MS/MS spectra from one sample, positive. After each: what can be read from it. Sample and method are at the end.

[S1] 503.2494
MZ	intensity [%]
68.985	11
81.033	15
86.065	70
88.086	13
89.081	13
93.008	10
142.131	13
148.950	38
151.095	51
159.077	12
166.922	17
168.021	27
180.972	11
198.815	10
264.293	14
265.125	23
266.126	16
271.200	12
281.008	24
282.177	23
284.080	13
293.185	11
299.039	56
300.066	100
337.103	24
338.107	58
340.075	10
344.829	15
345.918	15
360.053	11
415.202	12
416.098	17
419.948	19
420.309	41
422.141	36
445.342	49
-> Not annotated. It comes off at 24.4 min.

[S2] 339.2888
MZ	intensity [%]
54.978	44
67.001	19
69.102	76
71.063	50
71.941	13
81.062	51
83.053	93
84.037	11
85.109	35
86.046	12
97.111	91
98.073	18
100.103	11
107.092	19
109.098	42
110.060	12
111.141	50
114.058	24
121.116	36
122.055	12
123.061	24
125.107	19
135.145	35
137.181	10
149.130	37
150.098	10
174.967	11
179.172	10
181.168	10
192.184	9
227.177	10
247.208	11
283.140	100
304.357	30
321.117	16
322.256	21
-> No confident match or formula. It comes off at 24.5 min.

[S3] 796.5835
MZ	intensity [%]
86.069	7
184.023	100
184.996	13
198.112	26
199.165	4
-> Ion formula probably C45H83NO8P+. It comes off at 24.4 min.

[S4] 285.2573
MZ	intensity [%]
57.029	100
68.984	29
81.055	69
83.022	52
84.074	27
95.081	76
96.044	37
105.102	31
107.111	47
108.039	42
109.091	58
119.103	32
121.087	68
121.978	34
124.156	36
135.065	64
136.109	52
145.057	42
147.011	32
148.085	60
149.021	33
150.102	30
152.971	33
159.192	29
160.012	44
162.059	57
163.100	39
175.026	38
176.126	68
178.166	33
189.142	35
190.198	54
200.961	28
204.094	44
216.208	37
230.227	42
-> Not annotated. It comes off at 24.5 min.

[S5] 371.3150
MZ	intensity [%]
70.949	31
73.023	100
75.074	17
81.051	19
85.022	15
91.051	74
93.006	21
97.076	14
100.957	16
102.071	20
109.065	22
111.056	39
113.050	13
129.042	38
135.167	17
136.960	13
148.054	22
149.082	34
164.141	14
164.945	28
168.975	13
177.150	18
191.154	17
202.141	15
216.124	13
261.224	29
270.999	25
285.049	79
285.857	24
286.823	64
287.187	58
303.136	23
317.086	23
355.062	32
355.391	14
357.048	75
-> Not annotated. It comes off at 24.4 min.

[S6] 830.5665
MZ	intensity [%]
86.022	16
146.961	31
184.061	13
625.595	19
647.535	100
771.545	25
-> Likely formula C46H82NO8P ([M+Na]+, ion C46H82NNaO8P+). Likely class: Glycerophospholipids. A better scan would help confirm this. (p = 0.85). It comes off at 24.4 min.

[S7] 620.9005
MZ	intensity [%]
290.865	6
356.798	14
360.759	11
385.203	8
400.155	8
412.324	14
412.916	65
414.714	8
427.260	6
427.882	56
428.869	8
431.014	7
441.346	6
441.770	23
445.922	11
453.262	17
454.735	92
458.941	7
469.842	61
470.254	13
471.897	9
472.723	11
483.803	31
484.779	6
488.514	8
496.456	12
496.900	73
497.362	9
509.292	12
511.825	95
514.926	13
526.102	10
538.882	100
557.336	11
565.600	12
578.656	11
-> Reads as inorganic or metal-containing ion. (p = 0.65). It comes off at 24.5 min.

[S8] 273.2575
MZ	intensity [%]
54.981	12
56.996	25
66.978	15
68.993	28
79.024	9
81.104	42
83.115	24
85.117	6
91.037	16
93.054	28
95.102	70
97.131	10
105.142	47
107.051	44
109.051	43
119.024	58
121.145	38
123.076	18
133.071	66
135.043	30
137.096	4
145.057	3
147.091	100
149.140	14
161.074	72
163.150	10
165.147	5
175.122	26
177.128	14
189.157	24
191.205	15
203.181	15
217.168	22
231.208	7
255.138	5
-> No annotation. It comes off at 24.5 min.

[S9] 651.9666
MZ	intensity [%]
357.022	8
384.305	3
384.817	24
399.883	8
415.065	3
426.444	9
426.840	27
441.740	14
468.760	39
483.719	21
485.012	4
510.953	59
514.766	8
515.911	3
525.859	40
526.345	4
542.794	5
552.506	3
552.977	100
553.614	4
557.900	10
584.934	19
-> Reads as inorganic or metal-containing ion. (p = 0.65). It comes off at 24.5 min.

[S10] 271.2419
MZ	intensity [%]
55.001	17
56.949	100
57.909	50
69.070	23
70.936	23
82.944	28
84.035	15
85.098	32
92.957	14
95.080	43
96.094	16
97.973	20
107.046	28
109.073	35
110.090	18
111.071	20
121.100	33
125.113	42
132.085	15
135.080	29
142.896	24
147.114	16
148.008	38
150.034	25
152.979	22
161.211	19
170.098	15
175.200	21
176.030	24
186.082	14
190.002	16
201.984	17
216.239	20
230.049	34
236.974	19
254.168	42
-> Not annotated. It comes off at 24.5 min.

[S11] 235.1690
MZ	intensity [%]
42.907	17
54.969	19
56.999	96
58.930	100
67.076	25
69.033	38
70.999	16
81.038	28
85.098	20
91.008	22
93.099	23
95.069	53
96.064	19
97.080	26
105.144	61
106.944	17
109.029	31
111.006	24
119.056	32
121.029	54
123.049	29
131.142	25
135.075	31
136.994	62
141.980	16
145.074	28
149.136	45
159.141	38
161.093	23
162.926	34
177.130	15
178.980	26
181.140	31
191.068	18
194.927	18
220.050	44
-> Ion formula probably C15H23O2+. Much of the strong signal is not assigned to this ion. It comes off at 24.4 min.

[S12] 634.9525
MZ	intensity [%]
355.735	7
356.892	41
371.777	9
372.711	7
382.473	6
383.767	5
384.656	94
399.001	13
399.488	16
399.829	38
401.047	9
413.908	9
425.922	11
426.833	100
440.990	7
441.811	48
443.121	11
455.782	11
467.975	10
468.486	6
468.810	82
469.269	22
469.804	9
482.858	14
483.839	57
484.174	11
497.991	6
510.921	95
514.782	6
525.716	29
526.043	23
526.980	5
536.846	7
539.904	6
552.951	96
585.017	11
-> Reads as inorganic or metal-containing ion. (p = 0.65). It comes off at 24.5 min.

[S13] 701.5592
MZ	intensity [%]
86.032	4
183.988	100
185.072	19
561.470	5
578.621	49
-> Ion formula C39H78N2O6P+; adduct and structure open. A better scan would help confirm this. It comes off at 24.4 min.

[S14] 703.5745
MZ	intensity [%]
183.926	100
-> Ion formula probably C39H80N2O6P+. A better scan would help confirm this. Much of the strong signal is not assigned to this ion. It comes off at 24.5 min.

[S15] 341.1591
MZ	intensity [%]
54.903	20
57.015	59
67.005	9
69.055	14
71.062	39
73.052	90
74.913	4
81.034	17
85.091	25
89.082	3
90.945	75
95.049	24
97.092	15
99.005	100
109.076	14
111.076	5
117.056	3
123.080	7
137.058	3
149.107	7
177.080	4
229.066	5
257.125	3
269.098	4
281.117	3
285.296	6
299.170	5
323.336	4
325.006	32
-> Not annotated. It comes off at 24.5 min.

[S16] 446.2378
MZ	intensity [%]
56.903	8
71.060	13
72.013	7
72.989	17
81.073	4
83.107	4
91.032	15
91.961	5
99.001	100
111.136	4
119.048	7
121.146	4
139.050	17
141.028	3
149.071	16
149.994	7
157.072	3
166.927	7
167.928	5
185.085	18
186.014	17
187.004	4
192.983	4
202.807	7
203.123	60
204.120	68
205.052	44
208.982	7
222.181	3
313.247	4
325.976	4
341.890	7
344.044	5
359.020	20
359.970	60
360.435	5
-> No annotation. It comes off at 24.4 min.

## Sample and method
Organism or sample type: Homo sapiens
Acquired on: Orbitrap Eclipse
Method: MS/MS in quadrupole linear ion trap
Material: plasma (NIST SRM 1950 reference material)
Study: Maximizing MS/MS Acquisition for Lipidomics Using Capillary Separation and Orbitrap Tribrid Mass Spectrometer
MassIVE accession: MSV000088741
